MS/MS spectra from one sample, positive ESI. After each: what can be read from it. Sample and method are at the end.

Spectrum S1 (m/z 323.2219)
• 79.054/3%
• 81.070/4% C6H9+
• 91.054/3%
• 93.070/8% C7H9+
• 95.086/8% C7H11+
• 105.070/4%
• 107.086/8% C8H11+
• 109.065/4%
• 109.101/11% C8H13+
• 119.086/6% C9H11+
• 121.101/12%
• 133.101/4%
• 135.080/3%
• 135.117/3%
• 137.096/11% C9H13O+
• 147.117/3%
• 149.096/32% C10H13O+
• 151.112/6% C10H15O+
• 153.127/6% C10H17O+
• 155.107/6% C9H15O2+
• 163.112/10% C11H15O+
• 165.091/6% C10H13O2+
• 173.118/7% C9H17O3+
• 181.122/10% C11H17O2+
• 273.185/3%
• 291.196/100% C18H27O3+ (CH4O lost)
• 305.213/5%
• 323.223/13% C19H31O4+ precursor
Result: A weak lead: FA 18:4;O2 methyl ester, C19H30O4, [M+H]+. RT = 10.1 min

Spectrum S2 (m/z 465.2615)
• 79.055/2%
• 81.070/7% C6H9+
• 83.086/12% C6H11+
• 85.101/2%
• 93.070/4%
• 95.086/6% C7H11+
• 97.065/2%
• 97.101/10% C7H13+
• 98.984/9% H4O4P+
• 107.086/4%
• 109.101/3%
• 111.081/2%
• 111.117/3%
• 117.055/12% C5H9O3+
• 119.086/2%
• 121.101/7%
• 123.117/2%
• 129.055/3%
• 135.117/4% C10H15+
• 137.000/8% C3H6O4P+
• 149.133/2%
• 155.011/28% C3H8O5P+
• 237.222/8% C16H29O+
• 253.047/13% C8H14O7P+
• 255.232/3%
• 310.282/3%
• 311.258/100% C19H35O3+
• 447.250/5% C22H40O7P+ (H2O lost)
Result: Best ion formula, uncertain: C22H42O8P+. RT = 10.1 min

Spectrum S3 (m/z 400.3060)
• 79.055/3%
• 81.070/5% C6H9+
• 85.029/4% C4H5O2+
• 91.054/3%
• 93.070/5% C7H9+
• 95.086/7% C7H11+
• 97.065/3%
• 105.070/4% C8H9+
• 107.086/6% C8H11+
• 109.065/3%
• 109.101/5% C8H13+
• 117.070/3%
• 119.086/5% C9H11+
• 121.101/4%
• 131.086/4%
• 133.101/4%
• 135.080/3%
• 137.096/3%
• 145.101/3%
• 149.096/6% C10H13O+
• 151.112/3%
• 157.101/3%
• 163.112/2%
• 283.263/100% C18H35O2+
• 291.196/26%
• 297.298/4%
• 305.212/9% C19H29O3+ (C3H13NO2 lost)
• 323.223/13% C19H31O4+ (C3H11NO lost)
Result: Ion C22H42NO5+, likely [M+NH4]+ of C22H38O5; structure open. This scan alone may not settle the call. RT = 10.1 min

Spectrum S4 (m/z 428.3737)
• 79.055/4% C6H7+
• 81.070/11% C6H9+
• 83.086/6% C6H11+
• 91.054/2%
• 93.070/6% C7H9+
• 95.086/11% C7H11+
• 97.065/4% C6H9O+
• 97.101/5% C7H13+
• 99.044/10% C5H7O2+
• 105.070/2%
• 107.086/6% C8H11+
• 109.101/7% C8H13+
• 111.081/3%
• 111.117/2%
• 117.070/1%
• 119.086/3%
• 121.101/12%
• 123.117/3%
• 131.086/2%
• 133.101/2%
• 135.117/7% C10H15+
• 143.085/2%
• 145.101/2%
• 149.133/2%
• 155.107/2%
• 247.242/6%
• 309.279/100% C20H37O2+
• 428.374/48% C25H50NO4+ precursor
Result: Ion C25H50NO4+, likely [M]+ of C25H50NO4; structure open. RT = 10.2 min

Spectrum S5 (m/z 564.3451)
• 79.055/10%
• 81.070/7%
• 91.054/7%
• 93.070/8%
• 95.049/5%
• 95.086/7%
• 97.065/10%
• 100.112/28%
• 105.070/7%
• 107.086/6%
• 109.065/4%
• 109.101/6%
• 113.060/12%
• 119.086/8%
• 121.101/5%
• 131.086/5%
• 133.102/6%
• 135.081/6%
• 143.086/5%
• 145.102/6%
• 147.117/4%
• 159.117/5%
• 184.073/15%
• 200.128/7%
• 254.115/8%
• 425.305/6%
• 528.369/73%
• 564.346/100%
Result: Mass differences fit HCl to 528.369. Low-mass fragments fit 159.117 C12H15+, 147.117 C11H15+, 143.086 C11H11+, 131.086 C10H11+, 119.086 C9H11+, 113.060 C6H9O2+, 109.101 C8H13+, 109.065 C7H9O+, 107.086 C8H11+, 105.070 C8H9+, 100.112 C6H14N+, 97.065 C6H9O+, 95.086 C7H11+, 95.049 C6H7O+, 93.070 C7H9+, 91.054 C7H7+, 81.070 C6H9+, 79.055 C6H7+. No formula scored well. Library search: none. RT = 10.1 min

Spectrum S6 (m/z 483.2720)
• 81.070/2%
• 83.086/3%
• 86.097/5%
• 87.100/1%
• 93.070/1%
• 95.086/1%
• 97.101/2%
• 98.984/16% H4O4P+
• 104.107/53%
• 105.110/13%
• 117.055/74% C5H9O3+
• 121.101/2%
• 125.000/4% C2H6O4P+
• 135.117/1%
• 137.000/6% C3H6O4P+
• 155.010/100% C3H8O5P+
• 184.073/8%
• 185.077/2%
• 193.026/2%
• 197.021/24% C5H10O6P+
• 211.037/1%
• 229.047/1%
• 237.222/2%
• 253.047/33% C8H14O7P+
• 311.258/24% C19H35O3+
• 329.269/1%
• 447.252/2%
Result: Likely the lipid LPG 16:1 (C22H43O9P, [M+H]+). RT = 10.2 min

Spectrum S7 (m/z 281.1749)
• 81.070/40% C6H9+
• 83.086/19% C6H11+
• 93.070/23% C7H9+
• 95.086/48% C7H11+
• 105.070/18% C8H9+
• 107.086/34% C8H11+
• 109.101/34% C8H13+
• 119.086/25% C9H11+
• 121.101/19%
• 123.117/17% C9H15+
• 133.101/25%
• 137.060/100% C8H9O2+
• 147.117/17% C11H15+
• 157.101/17%
• 169.101/19% C13H13+
• 175.075/32%
• 183.117/16% C14H15+ (C2H10O4 lost)
• 185.133/19% C14H17+ (C2H8O4 lost)
• 197.133/23% C15H17+ (CH8O4 lost)
• 203.144/15% C14H19O+ (C2H6O3 lost)
• 213.128/16% C15H17O+ (CH8O3 lost)
• 221.133/21%
• 249.149/52% C15H21O3+ (CH4O lost)
• 249.179/19%
• 253.159/49%
• 263.143/40%
• 263.179/35%
• 267.159/39% C15H23O4+ (CH2 lost)
Result: Ion C16H25O4+, likely [M+H]+ of C16H24O4; structure open. RT = 10.2 min

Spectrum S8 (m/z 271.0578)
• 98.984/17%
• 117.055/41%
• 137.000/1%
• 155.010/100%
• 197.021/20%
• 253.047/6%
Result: Formula candidates: C8H16O8P+ 0.66; C13H12NaO5+ 0.31. Top candidate: [M+H]+ of C8H15O8P. Under C8H16O8P+: fragments: 253.047 C8H14O7P+, 197.021 C5H10O6P+, 155.010 C3H8O5P+, 117.055 C5H9O3+, 98.984 H4O4P+. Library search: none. RT = 10.1 min

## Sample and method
Source given for the study: Ocean Environmental Samples
MS platform: Q Exactive
Sample: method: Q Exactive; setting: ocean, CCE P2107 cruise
Data set: 220420 CCEP2107JA EnvMetabOrbi
Tags: Ocean
Accession: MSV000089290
